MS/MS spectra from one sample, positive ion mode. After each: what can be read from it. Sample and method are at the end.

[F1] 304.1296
Weak at m/z 257.192.
Medium at m/z 70.067, 145.029 [C9H5O2+], 177.055 [C10H9O3+], 226.098 [C13H12N3O+], 228.113, 238.180, 240.114 [C14H14N3O+], 256.192, 257.111, 268.109 [C15H14N3O2+], 286.120 [C15H16N3O3+].
Strong at m/z 227.106 [C13H13N3O+•], 256.109 [C14H14N3O2+].
ID: Likely formula C15H17N3O4 ([M+H]+, ion C15H18N3O4+). Eluted at 189 s.
Structure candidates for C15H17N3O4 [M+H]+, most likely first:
  Cc1c(NC(=O)CCC(=O)O)c(=O)n(-c2ccccc2)n1C, p=22%
  none of these, p=78%

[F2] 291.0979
Weak at m/z 158.084, 245.092 [C13H13N2O3+].
Medium at m/z 132.081 [C9H10N+], 142.066 [C10H8N+], 146.060 [C9H8NO+], 160.095, 170.061 [C11H8NO+], 184.076 [C12H10NO+], 188.071 [C11H10NO2+], 200.071 [C12H10NO2+], 227.082 [C13H11N2O2+].
Strong at m/z 130.066 [C9H8N+], 159.092 [C10H11N2+], 185.072 [C11H9N2O+].
ID: Tentatively Malonyltryptophan, O=C(O)CC(=O)NC(Cc1c[nH]c2ccccc12)C(=O)O (C14H14N2O5, [M+H]+). Eluted at 190 s.
Structure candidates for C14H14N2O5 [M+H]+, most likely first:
  Malonyltryptophan, O=C(O)CC(=O)NC(Cc1c[nH]c2ccccc12)C(=O)O, p=67%
  none of these, p=33%

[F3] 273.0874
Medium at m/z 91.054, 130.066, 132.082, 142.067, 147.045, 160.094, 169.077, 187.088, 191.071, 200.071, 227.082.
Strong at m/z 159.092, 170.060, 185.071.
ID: Probably not a sample metabolite as such: calcium adduct ion, CaC10H19NO5+. Eluted at 192 s.

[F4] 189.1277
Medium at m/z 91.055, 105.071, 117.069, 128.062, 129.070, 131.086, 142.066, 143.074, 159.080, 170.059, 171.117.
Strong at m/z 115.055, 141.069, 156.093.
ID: The ion is C13H17O+. Eluted at 193 s.

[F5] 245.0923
Weak at m/z 117.058, 227.082 [C13H11N2O2+], 231.109.
Medium at m/z 115.055 [C9H7+], 130.066 [C9H8N+], 142.066 [C10H8N+], 157.075, 158.083, 160.077 [C10H10NO+], 167.059 [C8H9NO3+•], 230.104.
Strong at m/z 132.081 [C9H10N+], 159.091, 185.071 [C11H9N2O+].
ID: The ion is C13H13N2O3+. Eluted at 194 s.
Structure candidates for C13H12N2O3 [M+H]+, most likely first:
  O=C(O)CC(=O)NC=Cc1c[nH]c2ccccc12 (in silico), p=5%
  4-(1H-indol-3-yl)-2-oxopyrrolidine-3-carboxylic acid, O=C(O)C1C(=O)NCC1c1c[nH]c2ccccc12, p=5%
  none of these, p=90%

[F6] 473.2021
Medium at m/z 85.029 [C4H5O2+], 119.050 [C8H7O+], 127.040 [C6H7O3+], 137.060 [C8H9O2+], 147.045 [C9H7O2+], 147.117 [C11H15+], 149.096 [C10H13O+], 151.077 [C9H11O2+], 179.071 [C10H11O3+], 209.154 [C13H21O2+], 225.148, 309.111.
Strong at m/z 123.117 [C9H15+], 207.139 [C13H19O2+].
ID: Ion formula probably C22H33O11+. Eluted at 194 s.

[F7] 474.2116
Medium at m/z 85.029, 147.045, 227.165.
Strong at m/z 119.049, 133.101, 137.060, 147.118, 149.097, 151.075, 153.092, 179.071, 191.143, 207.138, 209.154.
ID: Low-mass fragments fit 149.097 C10H13O+, 147.118 C11H15+, 85.029 C4H5O2+. Eluted at 196 s.

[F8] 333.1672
Weak at m/z 151.061 [C6H7N4O+], 164.070 [C9H10NO2+], 230.094 [C12H12N3O2+], 246.096, 333.172 [C15H21N6O3+ precursor].
Medium at m/z 132.044 [C8H6NO+], 136.062 [C5H6N5+], 245.093 [C13H13N2O3+], 260.122, 284.114, 292.147, 302.126 [C14H16N5O3+].
Strong at m/z 259.119 [C13H15N4O2+], 291.145 [C14H19N4O3+].
ID: Ion formula probably C15H21N6O3+. Eluted at 196 s.

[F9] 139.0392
Weak at m/z 81.070, 91.055, 94.039, 111.044 [C6H7O2+].
Medium at m/z 65.041, 93.034 [C6H5O+], 122.034.
Strong at m/z 121.029 [C7H5O2+].
ID: Tentatively Salicylic acid, O=C(O)c1ccccc1O (C7H6O3, [M+H]+). Eluted at 197 s.
Structure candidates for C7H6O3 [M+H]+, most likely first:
  Salicylic acid, O=C(O)c1ccccc1O, p=55%
  4-oxocyclohexa-1,5-diene-1-carboxylic acid, O=C1C=CC(C(=O)O)=CC1, p=4%
  none of these, p=41%

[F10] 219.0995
Weak at m/z 95.050 [C6H7O+], 109.101 [C8H13+], 128.062.
Medium at m/z 91.055 [C7H7+], 93.071 [C7H9+], 105.071 [C8H9+], 119.087 [C9H11+], 129.070 [C10H9+], 131.085, 133.102 [C10H13+], 145.065 [C10H9O+], 158.073, 174.068.
Strong at m/z 105.035 [C7H5O+].
ID: Likely Loliolide, CC1(C)CC(O)CC2(C)OC(=O)C=C12 (C11H16O3, [M+Na]+). This ion alone may not settle the call. Eluted at 200 s.

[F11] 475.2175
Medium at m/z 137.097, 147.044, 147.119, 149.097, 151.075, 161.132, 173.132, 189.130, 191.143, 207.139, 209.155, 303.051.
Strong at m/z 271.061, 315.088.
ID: Ion formula probably C22H35O11+. Eluted at 202 s.

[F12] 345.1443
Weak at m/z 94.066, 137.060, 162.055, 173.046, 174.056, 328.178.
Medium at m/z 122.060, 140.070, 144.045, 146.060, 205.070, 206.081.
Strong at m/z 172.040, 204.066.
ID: Low-mass fragments fit 122.060 C7H8NO+, 94.066 C6H8N+. Eluted at 203 s.

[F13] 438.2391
Weak at m/z 119.050 [C8H7O+ (*C=Cc1ccc(O)cc1)], 148.047, 155.119 [C8H15N2O+], 177.164 [C13H21+], 293.206.
Medium at m/z 205.106, 265.088 [C17H13O3+], 275.176 [C16H23N2O2+], 292.202, 348.126, 436.223, 438.237 [C25H32N3O4+ precursor].
Strong at m/z 147.045 [C9H7O2+ coumaroyl acylium], 204.102 [C12H14NO2+ (*CCCNC(=O)C=Cc1ccc(O)cc1)].
ID: Likely Dicoumaroyl Spermidine, O=C(C=Cc1ccc(O)cc1)NCCCCNCCCNC(=O)C=Cc1ccc(O)cc1 (C25H31N3O4, [M+H]+). Eluted at 205 s.
Structure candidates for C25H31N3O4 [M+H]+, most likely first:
  Dicoumaroyl Spermidine, O=C(C=Cc1ccc(O)cc1)NCCCCNCCCNC(=O)C=Cc1ccc(O)cc1, p=74%
  O=C1CC(c2ccc(O)cc2)NCCCN(C(=O)C=Cc2ccc(O)cc2)CCCCN1, p=7%
  none of these, p=19%

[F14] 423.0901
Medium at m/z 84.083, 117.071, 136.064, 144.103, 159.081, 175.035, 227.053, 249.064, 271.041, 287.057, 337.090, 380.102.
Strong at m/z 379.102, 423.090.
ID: Ion formula probably C17H20NaO11+. A better scan would help confirm this. Eluted at 206 s.

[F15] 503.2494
Medium at m/z 137.061 [C8H9O2+], 137.097 [C9H13O+], 147.045 [C9H7O2+], 149.133 [C11H17+], 158.117, 173.060 [C11H9O2+], 176.082, 177.054 [C10H9O3+], 191.143 [C13H19O+], 255.065, 311.126.
Strong at m/z 133.101 [C10H13+], 151.076 [C9H11O2+], 161.060 [C10H9O2+].
ID: Ion formula probably C24H39O11+. Eluted at 207 s.
Structure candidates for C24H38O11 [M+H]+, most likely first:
  Eriojaposide A, CC1=CC(=O)CC(C)(C)C1C=CC(C)OC1OC(COC2OCC(O)C(O)C2O)C(O)C(O)C1O, p=14%
  CC1=CC(=O)CC(C)(C)C1C=CC(C)OC1OC(CO)C(O)C(O)C1OC1OCC(O)(CO)C1O, p=13%
  3-Oxo-alpha-ionol 9-[apiosyl-(1->6)-glucoside], CC1=CC(=O)CC(C)(C)C1C=CC(C)OC1OC(COC2OCC(O)(CO)C2O)C(O)C(O)C1O, p=10%
  CC1=CC(=O)CC(C)(C)C1C=CC(C)OC1OC(COC2OC(CO)C(O)C2O)C(O)C(O)C1O, p=5%
  none of these, p=58%

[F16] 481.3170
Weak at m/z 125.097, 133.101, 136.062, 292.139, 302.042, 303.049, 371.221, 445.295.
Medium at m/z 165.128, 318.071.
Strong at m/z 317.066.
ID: Low-mass fragments fit 165.128 C11H17O+, 125.097 C8H13O+. Eluted at 208 s.

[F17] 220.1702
Medium at m/z 118.066 [C8H8N+], 120.081 [C8H10N+], 128.062, 129.070, 132.081 [C9H10N+], 141.071, 145.066, 146.098 [C10H12N+], 158.073, 162.092 [C10H12NO+], 176.107 [C11H14NO+].
Strong at m/z 174.068, 176.144 [C12H18N+], 220.170 [C14H22NO+ precursor].
ID: Likely formula C14H21NO ([M+H]+, ion C14H22NO+). Eluted at 210 s.

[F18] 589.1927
Weak at m/z 127.040 [C6H7O3+], 280.108, 312.133.
Medium at m/z 147.045 [C9H7O2+], 152.079, 161.060 [C10H9O2+], 173.061 [C11H9O2+], 175.075 [C11H11O2+], 176.083 [C11H12O2+•], 177.092 [C11H13O2+], 293.117, 323.130 [C20H19O4+].
Strong at m/z 151.076 [C9H11O2+], 311.128 [C19H19O4+].
ID: Ion formula probably C29H33O13+. Eluted at 213 s.

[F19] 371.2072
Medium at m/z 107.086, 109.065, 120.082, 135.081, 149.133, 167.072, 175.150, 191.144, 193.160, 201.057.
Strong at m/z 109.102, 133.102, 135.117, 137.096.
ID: Losses from the precursor: C6H12O6 to 191.144. Low-mass fragments fit 149.133 C11H17+, 135.081 C9H11O+, 133.102 C10H13+, 109.102 C8H13+, 109.065 C7H9O+, 107.086 C8H11+. Eluted at 213 s.

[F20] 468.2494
Medium at m/z 144.103 [C7H14NO2+], 145.029 [C9H5O2+], 149.100, 178.061, 248.125 [C9H18N3O5+], 271.060 [C15H11O5+], 322.214 [C17H28N3O3+], 451.220, 466.243, 468.254 [C26H34N3O5+ precursor].
Strong at m/z 128.071 [C6H10NO2+], 147.045 [C9H7O2+], 177.055 [C10H9O3+], 204.102 [C12H14NO2+].
ID: Tentatively COc1cc(C=CC(=O)NCCCCNCCCNC(=O)C=Cc2ccc(O)cc2)ccc1O or a related isomer (C26H33N3O5, [M+H]+). Eluted at 214 s.
Structure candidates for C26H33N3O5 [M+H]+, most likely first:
  COc1cc(C=CC(=O)NCCCCNCCCNC(=O)C=Cc2ccc(O)cc2)ccc1O, p=24%
  COc1cc(C=CC(=O)N(CCCCN)CCCNC(=O)C=Cc2ccc(O)cc2)ccc1O, p=10%
  COc1cc(C=CC(=O)N(CCCN)CCCCNC(=O)C=Cc2ccc(O)cc2)ccc1O, p=9%
  COc1cc(C=CC(=O)NCCCCN(CCCN)C(=O)C=Cc2ccc(O)cc2)ccc1O, p=8%
  COc1cc(C=CC(=O)NCCCNCCCCNC(=O)C=Cc2ccc(O)cc2)ccc1O, p=6%
  none of these, p=43%

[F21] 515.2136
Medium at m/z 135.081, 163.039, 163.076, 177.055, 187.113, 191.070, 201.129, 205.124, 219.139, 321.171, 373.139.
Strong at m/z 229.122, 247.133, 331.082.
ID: No confident match or formula. Eluted at 215 s.

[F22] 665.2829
Medium at m/z 204.066 [C11H10NO3+], 303.135 [C16H19N2O4+], 313.119 [C17H17N2O4+], 338.126, 369.146 [C20H21N2O5+], 452.219 [C25H30N3O5+], 474.167 [C26H24N3O6+], 475.175 [C23H27N2O9+], 476.181 [C23H28N2O9+•], 510.223 [C24H34N2O10+•], 616.248.
Strong at m/z 337.120 [C19H17N2O4+], 478.198 [C26H28N3O6+], 615.247 [C33H35N4O8+].
ID: Likely formula C34H40N4O10 ([M+H]+, ion C34H41N4O10+). Class: Tetrapyrroles and derivatives. A better scan would help confirm this. Eluted at 218 s.

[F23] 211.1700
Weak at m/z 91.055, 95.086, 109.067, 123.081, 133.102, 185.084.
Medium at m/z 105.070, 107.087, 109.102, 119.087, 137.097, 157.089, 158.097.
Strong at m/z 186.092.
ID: Ion formula probably C13H23O2+. The call may need more than this one scan. Much of the strong signal is not assigned to this ion. Eluted at 218 s.

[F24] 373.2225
Medium at m/z 95.086 [C7H11+], 107.086 [C8H11+], 119.086 [C9H11+], 133.102 [C10H13+], 137.097 [C9H13O+], 149.133 [C11H17+], 151.112 [C10H15O+], 151.149 [C11H19+], 175.149 [C13H19+], 194.163, 211.170 [C13H23O2+].
Strong at m/z 109.102 [C8H13+], 135.117 [C10H15+], 193.160 [C13H21O+].
ID: Likely formula C19H32O7 ([M+H]+, ion C19H33O7+). Class: Fatty Acyls. Eluted at 218 s.
Structure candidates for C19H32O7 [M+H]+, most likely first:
  CC1=CC(=O)CC(C)(C)C1CCC(C)OC1OC(CO)C(O)C(O)C1O, p=12%
  none of these, p=88%

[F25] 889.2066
Weak at m/z 383.099 [C17H19O10+], 507.115 [C23H23O13+].
Medium at m/z 207.066 [C11H11O4+], 290.080 [C15H14O6+•], 332.086.
Strong at m/z 331.083 [C17H15O7+].
ID: Tentatively Tricin 7-[sinapoyl-(->2)-glucuronyl-(1->2)-glucuronide], COc1cc(C=CC(=O)OC2C(OC3C(Oc4cc(O)c5c(=O)cc(-c6cc(OC)c(O)c(OC)c6)oc5c4)OC(C(=O)O)C(O)C3O)OC(C(=O)O)C(O)C2O)cc(OC)c1O or a related isomer (C40H40O23, [M+H]+). Eluted at 221 s.
Structure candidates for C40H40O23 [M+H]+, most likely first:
  Tricin 7-[sinapoyl-(->2)-glucuronyl-(1->2)-glucuronide], COc1cc(C=CC(=O)OC2C(OC3C(Oc4cc(O)c5c(=O)cc(-c6cc(OC)c(O)c(OC)c6)oc5c4)OC(C(=O)O)C(O)C3O)OC(C(=O)O)C(O)C2O)cc(OC)c1O, p=63%
  none of these, p=37%

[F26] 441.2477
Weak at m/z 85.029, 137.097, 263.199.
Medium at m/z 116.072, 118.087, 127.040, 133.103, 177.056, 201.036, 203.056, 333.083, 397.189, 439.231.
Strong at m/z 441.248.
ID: Low-mass fragments fit 137.097 C9H13O+, 127.040 C6H7O3+, 118.087 C5H12NO2+, 116.072 C5H10NO2+, 85.029 C4H5O2+. Eluted at 230 s.

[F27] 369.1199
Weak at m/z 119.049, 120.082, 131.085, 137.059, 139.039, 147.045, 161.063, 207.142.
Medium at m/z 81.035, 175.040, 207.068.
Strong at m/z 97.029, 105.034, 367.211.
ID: Losses from the precursor: C6H10O5 to 207.068. Low-mass fragments fit 139.039 C7H7O3+, 97.029 C5H5O2+. Eluted at 231 s.

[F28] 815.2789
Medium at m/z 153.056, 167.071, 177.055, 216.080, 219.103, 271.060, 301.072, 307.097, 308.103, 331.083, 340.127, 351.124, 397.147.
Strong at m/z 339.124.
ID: Low-mass fragments fit 153.056 C8H9O3+. Eluted at 231 s.

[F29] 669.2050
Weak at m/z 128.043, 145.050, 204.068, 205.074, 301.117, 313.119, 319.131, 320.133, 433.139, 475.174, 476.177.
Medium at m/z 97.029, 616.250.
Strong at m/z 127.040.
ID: Low-mass fragments fit 145.050 C6H9O4+, 127.040 C6H7O3+, 97.029 C5H5O2+. Eluted at 233 s.

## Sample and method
Study organism: Rhinoceros
Instrument: maXis
Preparation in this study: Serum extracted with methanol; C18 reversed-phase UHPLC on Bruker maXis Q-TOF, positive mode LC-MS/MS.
Study: SD Zoo - Rhino serum - 2020
